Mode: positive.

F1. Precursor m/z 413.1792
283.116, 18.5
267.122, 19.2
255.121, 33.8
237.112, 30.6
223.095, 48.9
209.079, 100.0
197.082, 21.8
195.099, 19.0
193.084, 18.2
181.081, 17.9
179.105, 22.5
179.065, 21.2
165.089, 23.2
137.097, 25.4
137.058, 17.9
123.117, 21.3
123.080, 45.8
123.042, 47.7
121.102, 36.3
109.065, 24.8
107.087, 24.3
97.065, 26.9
Best ion formula, uncertain: C18H30NaO9+. A better scan would help confirm this. Eluted at 9.5 min.
Peak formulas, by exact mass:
97.065 = C6H9O+
107.087 = C8H11+
109.065 = C7H9O+
165.089 = C8H14NaO2+

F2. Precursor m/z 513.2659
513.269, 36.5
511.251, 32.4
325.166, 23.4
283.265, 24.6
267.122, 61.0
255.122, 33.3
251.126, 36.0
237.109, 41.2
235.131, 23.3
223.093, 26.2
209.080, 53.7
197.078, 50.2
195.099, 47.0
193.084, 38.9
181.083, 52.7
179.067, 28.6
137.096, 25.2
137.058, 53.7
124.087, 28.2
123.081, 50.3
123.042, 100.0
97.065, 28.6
Ranked ion formulas (unconfirmed): C24H42NaO10+ (100% of fragment height). Eluted at 9.7 min.

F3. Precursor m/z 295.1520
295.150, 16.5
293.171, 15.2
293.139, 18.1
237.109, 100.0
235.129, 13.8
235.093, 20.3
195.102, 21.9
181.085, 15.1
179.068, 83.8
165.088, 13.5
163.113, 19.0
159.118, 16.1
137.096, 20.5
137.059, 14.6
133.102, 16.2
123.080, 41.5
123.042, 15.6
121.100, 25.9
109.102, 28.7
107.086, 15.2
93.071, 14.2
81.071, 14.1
Best ion formula, uncertain: C16H23O5+. This spectrum alone may not be enough to confirm it. Eluted at 9.5 min.

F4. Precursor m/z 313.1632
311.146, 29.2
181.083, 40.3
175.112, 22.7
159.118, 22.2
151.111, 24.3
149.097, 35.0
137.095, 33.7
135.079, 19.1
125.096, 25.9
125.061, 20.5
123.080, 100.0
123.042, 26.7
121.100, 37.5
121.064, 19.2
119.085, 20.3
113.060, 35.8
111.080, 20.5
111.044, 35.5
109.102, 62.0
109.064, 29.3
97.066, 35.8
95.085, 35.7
Best ion formula, uncertain: C14H26NaO6+. Another ion of the same compound would help confirm this. Eluted at 10.0 min.
Peak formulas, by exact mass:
95.085 = C7H11+
97.066 = C6H9O+
109.102 = C8H13+
111.044 = C6H7O2+
111.080 = C7H11O+
113.060 = C6H9O2+
119.085 = C9H11+
125.061 = C7H9O2+
125.096 = C8H13O+
149.097 = C10H13O+
151.111 = C10H15O+
159.118 = C12H15+
175.112 = C12H15O+

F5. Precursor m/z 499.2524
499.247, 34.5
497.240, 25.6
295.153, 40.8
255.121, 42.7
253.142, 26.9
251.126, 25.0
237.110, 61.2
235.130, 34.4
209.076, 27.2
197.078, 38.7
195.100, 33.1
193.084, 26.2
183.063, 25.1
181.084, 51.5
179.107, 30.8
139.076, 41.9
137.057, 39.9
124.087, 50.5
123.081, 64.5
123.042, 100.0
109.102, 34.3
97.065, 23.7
Best ion formula, uncertain: C23H40NaO10+. Eluted at 10.0 min.
Peak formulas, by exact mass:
97.065 = C6H9O+
109.102 = C8H13+
139.076 = C8H11O2+

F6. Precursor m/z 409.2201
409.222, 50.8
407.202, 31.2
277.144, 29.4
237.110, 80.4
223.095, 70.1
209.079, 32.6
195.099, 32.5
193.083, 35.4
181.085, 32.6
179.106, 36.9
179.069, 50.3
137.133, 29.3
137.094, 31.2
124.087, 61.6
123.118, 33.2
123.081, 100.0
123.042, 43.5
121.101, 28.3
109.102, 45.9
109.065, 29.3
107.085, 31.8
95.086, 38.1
Best ion formula, uncertain: C20H34NaO7+. This spectrum alone may not be enough to confirm it. Eluted at 9.8 min.
Peak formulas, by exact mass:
95.086 = C7H11+
107.085 = C8H11+
109.065 = C7H9O+
109.102 = C8H13+
137.133 = C10H17+
409.222 = C20H34NaO7+ (precursor)

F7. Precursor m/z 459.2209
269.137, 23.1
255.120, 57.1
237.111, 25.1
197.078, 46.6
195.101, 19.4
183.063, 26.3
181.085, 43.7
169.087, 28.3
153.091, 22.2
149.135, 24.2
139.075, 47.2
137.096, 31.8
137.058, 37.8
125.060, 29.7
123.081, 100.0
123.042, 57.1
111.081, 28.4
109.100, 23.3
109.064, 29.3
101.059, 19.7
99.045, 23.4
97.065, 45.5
By mass alone: 99.045 C5H7O2+. Eluted at 9.9 min.

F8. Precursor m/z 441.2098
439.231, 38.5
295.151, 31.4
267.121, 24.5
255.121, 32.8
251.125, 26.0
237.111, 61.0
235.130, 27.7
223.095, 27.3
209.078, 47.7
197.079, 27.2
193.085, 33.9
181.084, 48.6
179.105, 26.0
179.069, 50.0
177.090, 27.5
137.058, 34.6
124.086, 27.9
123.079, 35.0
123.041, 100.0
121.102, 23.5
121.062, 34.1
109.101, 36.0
Ion C20H34NaO9+, likely [M+Na]+ of C20H34O9; structure open. A better scan would help confirm this. Eluted at 9.6 min.
Peak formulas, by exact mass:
109.101 = C8H13+

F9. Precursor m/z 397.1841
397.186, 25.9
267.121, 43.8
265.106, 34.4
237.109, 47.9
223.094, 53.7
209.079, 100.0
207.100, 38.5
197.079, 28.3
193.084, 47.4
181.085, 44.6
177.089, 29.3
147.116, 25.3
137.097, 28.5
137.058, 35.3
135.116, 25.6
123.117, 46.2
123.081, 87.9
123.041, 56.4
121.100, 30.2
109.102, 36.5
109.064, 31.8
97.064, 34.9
Ion C18H30NaO8+, likely [M+Na]+ of C18H30O8; structure open. A better scan would help confirm this. Eluted at 9.6 min.
Peak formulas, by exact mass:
97.064 = C6H9O+
109.102 = C8H13+
147.116 = C11H15+
223.094 = C10H16NaO4+
265.106 = C12H18NaO5+
397.186 = C18H30NaO8+ (precursor)

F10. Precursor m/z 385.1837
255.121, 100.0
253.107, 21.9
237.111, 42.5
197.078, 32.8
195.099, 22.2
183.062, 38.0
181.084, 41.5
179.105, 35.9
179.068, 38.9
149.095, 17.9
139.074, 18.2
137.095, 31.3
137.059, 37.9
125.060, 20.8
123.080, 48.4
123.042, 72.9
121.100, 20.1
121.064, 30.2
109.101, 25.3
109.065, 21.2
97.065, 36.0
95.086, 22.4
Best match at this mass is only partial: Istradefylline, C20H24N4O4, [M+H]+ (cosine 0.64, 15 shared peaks). Ranked ion formulas (unconfirmed): C17H30NaO8+ (100% of fragment height). Eluted at 9.5 min.

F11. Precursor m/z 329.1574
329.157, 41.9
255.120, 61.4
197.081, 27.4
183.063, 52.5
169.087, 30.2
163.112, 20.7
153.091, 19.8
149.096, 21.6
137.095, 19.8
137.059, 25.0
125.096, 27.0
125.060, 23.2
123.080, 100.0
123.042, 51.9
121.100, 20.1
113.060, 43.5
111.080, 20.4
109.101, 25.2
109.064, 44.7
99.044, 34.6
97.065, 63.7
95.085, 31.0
Neutral losses: C6H12O6 to 149.096. Eluted at 9.9 min.

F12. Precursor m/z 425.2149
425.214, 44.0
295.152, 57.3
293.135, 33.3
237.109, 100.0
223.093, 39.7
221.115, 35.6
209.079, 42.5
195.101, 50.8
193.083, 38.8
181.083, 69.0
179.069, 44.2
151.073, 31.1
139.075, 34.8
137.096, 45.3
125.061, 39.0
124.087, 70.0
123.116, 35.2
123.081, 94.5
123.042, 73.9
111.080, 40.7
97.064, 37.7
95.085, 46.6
Ion C20H34NaO8+, likely [M+Na]+ of C20H34O8; structure open. A better scan would help confirm this. Eluted at 10.0 min.
Peak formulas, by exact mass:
95.085 = C7H11+
97.064 = C6H9O+
111.080 = C7H11O+
125.061 = C7H9O2+
151.073 = C7H12NaO2+
223.093 = C10H16NaO4+
293.135 = C14H22NaO5+
425.214 = C20H34NaO8+ (precursor)

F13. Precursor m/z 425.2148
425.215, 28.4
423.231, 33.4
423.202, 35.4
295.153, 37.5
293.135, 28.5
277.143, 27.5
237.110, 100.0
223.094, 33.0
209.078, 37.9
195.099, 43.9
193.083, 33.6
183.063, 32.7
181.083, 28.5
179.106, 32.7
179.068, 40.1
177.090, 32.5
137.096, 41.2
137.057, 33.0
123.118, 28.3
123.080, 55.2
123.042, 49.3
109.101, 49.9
Ion C20H34NaO8+, likely [M+Na]+ of C20H34O8; structure open. A better scan would help confirm this. Eluted at 9.5 min.
Peak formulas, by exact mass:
109.101 = C8H13+
277.143 = C14H22NaO4+
293.135 = C14H22NaO5+
425.215 = C20H34NaO8+ (precursor)

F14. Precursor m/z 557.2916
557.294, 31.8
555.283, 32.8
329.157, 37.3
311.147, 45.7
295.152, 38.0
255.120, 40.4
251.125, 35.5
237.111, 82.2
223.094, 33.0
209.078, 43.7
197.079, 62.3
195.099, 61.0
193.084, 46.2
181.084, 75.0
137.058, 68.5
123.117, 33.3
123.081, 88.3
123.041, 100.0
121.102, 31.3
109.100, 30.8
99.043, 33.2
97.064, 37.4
Ranked ion formulas (unconfirmed): C26H46NaO11+ (100% of fragment height). Eluted at 9.7 min.

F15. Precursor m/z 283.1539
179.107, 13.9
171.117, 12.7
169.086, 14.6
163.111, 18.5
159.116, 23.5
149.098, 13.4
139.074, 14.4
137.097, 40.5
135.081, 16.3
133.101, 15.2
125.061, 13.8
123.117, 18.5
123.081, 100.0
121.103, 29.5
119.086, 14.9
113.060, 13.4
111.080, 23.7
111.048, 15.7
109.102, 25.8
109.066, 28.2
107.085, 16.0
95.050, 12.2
[M+H]+ of C15H22O5, probably artemisinin, CC1CCC2C(C)C(=O)OC3OC4(C)CCC1C32OO4. Eluted at 9.6 min.
Peak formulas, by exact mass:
95.050 = C6H7O+
107.085 = C8H11+
109.066 = C7H9O+
109.102 = C8H13+
111.080 = C7H11O+
113.060 = C6H9O2+
119.086 = C9H11+
125.061 = C7H9O2+
133.101 = C10H13+
135.081 = C9H11O+
139.074 = C8H11O2+
149.098 = C10H13O+
159.116 = C12H15+
163.111 = C11H15O+
169.086 = C9H13O3+
171.117 = C13H15+
Possible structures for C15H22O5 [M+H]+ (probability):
artemisinin, CC1CCC2C(C)C(=O)OC3OC4(C)CCC1C32OO4: 71%
CC1CCC2CC(=O)OC3(C)OC4(C)CCC1C23OO4: 5%
CC1CCC23OOC(C)(O2)C2OC3(C1)C(C)C(=O)C2C: 4%
CC1COC2OC3(C)CCC4C(C)C(=O)CC1C24OO3: 3%
none of these: 17%

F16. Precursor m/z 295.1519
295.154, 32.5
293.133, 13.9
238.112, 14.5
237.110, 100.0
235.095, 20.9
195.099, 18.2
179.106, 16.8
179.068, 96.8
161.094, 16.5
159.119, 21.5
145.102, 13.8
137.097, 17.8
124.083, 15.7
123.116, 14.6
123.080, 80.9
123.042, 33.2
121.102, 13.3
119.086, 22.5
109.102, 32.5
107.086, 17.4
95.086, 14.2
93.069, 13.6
Best ion formula, uncertain: C14H24NaO5+. A better scan would help confirm this. Eluted at 10.0 min.
Peak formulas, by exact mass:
93.069 = C7H9+
95.086 = C7H11+
107.086 = C8H11+
109.102 = C8H13+
119.086 = C9H11+
145.102 = C11H13+
159.119 = C12H15+
161.094 = C9H14NaO+
235.095 = C11H16NaO4+

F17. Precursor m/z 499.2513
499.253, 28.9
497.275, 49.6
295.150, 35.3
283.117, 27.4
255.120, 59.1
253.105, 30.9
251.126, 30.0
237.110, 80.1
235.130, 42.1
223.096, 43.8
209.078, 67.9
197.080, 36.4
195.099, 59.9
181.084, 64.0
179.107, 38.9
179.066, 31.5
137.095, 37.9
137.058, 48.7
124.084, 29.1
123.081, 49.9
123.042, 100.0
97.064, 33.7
Ranked ion formulas (unconfirmed): C23H40NaO10+ (95% of fragment height). Eluted at 9.5 min.

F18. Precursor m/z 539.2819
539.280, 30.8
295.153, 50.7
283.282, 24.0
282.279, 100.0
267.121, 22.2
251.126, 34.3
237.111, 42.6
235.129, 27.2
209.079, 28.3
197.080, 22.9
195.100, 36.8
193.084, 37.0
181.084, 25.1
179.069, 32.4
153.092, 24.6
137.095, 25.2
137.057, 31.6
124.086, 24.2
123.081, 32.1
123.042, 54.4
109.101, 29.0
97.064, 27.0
By mass alone: 109.101 C8H13+. Eluted at 9.9 min.

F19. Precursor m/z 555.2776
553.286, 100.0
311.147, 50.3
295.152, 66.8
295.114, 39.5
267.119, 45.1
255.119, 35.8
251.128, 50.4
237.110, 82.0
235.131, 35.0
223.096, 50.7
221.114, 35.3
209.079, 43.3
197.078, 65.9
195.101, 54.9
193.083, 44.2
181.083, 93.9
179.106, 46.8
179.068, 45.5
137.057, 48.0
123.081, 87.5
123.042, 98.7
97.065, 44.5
No confident match or formula. Eluted at 9.8 min.

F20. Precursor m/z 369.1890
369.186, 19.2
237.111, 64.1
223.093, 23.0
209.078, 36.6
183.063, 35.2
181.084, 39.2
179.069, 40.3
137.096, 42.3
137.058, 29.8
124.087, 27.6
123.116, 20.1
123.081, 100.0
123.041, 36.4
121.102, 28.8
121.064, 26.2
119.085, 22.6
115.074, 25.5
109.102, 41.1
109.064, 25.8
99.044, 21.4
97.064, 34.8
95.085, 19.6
Ion C17H30NaO7+, likely [M+Na]+ of C17H30O7; structure open. A better scan would help confirm this. Eluted at 9.9 min.
Peak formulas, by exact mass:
95.085 = C7H11+
97.064 = C6H9O+
99.044 = C5H7O2+
109.064 = C7H9O+
109.102 = C8H13+
115.074 = C6H11O2+
223.093 = C10H16NaO4+
369.186 = C17H30NaO7+ (precursor)

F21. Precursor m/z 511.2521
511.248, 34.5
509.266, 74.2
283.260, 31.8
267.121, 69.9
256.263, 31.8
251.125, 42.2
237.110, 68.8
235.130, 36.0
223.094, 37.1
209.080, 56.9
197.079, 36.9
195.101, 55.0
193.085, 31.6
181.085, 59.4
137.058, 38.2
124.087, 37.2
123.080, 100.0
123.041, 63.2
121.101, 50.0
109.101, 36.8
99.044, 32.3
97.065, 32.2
No confident match or formula. Eluted at 9.8 min.

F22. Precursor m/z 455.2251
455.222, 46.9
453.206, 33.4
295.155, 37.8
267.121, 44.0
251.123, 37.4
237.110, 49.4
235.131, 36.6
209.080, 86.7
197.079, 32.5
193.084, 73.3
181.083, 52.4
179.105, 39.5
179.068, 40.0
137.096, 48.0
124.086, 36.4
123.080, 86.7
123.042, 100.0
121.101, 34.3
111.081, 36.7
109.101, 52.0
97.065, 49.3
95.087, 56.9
Ion C21H36NaO9+, likely [M+Na]+ of C21H36O9; structure open. Eluted at 9.6 min.
Peak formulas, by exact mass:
95.087 = C7H11+
97.065 = C6H9O+
109.101 = C8H13+
111.081 = C7H11O+
455.222 = C21H36NaO9+ (precursor)

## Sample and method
Instrument: maXis
Run type: blank
Method: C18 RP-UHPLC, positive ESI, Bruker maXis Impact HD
Study: feeding study
Keywords: human, fecal, swab wash test
